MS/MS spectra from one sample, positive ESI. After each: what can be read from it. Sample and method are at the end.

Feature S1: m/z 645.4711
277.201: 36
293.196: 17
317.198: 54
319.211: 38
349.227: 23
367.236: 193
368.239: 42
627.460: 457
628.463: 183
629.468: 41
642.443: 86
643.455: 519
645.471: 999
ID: C37H66NaO7+; most likely C37H66O7 as [M+Na]+. No structure assigned. RT = 390 s

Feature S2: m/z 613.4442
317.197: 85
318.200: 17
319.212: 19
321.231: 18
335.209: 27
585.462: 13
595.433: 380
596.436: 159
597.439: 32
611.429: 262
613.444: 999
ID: Best ion formula, uncertain: C38H61O6+. This scan alone may not settle the call. RT = 391 s.
Peaks: m/z 317.197 C16H29O6+; m/z 319.212 C16H31O6+; m/z 595.433 C38H59O5+ (H2O lost); m/z 613.444 C38H61O6+ (precursor)

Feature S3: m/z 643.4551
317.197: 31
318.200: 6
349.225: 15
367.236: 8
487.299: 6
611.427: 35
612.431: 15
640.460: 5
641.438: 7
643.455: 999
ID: C37H64NaO7+; most likely C37H64O7 as [M+Na]+. No structure assigned. RT = 395 s.
Peaks: m/z 317.197 C16H29O6+; m/z 611.427 C36H60NaO6+ (CH4O lost); m/z 643.455 C37H64NaO7+ (precursor)

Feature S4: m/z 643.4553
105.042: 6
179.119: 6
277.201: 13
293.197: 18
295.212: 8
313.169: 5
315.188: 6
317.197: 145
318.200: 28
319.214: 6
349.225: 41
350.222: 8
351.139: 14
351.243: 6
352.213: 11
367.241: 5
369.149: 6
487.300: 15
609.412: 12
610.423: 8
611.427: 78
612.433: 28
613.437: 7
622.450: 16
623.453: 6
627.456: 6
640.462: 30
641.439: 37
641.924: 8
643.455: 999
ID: C37H64NaO7+; most likely C37H64O7 as [M+Na]+. No structure assigned. RT = 396 s.
Peaks: m/z 277.201 C14H29O5+; m/z 293.197 C14H29O6+; m/z 295.212 C14H31O6+; m/z 317.197 C16H29O6+; m/z 611.427 C36H60NaO6+ (CH4O lost); m/z 643.455 C37H64NaO7+ (precursor)

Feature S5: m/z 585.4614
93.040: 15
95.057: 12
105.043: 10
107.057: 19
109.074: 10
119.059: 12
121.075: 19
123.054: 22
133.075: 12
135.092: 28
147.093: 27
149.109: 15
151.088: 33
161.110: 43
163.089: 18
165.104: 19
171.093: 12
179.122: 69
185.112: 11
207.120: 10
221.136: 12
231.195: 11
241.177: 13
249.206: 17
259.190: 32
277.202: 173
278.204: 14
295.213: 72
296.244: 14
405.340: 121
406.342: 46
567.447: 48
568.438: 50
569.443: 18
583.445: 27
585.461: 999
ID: Small ions: 135.092 C8H11N2+, 133.075 C8H9N2+, 121.075 C7H9N2+. Formula: undetermined. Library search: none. RT = 397 s

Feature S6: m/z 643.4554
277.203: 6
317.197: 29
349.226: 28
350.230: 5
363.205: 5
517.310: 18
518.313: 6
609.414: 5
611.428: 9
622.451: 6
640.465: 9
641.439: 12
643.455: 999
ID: Best ion formula, uncertain: C37H64NaO7+. This scan alone may not settle the call. RT = 398 s

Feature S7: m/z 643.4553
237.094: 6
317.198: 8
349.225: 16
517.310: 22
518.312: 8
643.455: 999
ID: Best ion formula, uncertain: C37H64NaO7+. This scan alone may not settle the call. RT = 401 s

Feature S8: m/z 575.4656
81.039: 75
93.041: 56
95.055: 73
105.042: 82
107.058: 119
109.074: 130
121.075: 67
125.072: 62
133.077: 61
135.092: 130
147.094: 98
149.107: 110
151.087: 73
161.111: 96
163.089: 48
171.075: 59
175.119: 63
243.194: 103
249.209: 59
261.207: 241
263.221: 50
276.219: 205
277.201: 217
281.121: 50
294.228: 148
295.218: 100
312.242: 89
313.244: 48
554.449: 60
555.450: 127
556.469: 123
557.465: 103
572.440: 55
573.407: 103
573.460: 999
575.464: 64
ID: Small ions: 151.087 C8H11N2O+, 149.107 C9H13N2+, 121.075 C7H9N2+. Formula: undetermined. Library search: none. RT = 403 s

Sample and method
Species named by the depositors: Several mushrooms species
MS platform: impact HD
Sample metadata: material: mushroom fruiting body tissue; extract: methanol; setting: wild collected, mushroom festival, rural
Project: Mount Pisgah Mushrooms 2019 Samples
Keywords: Mushrooms, Mount Pisgah
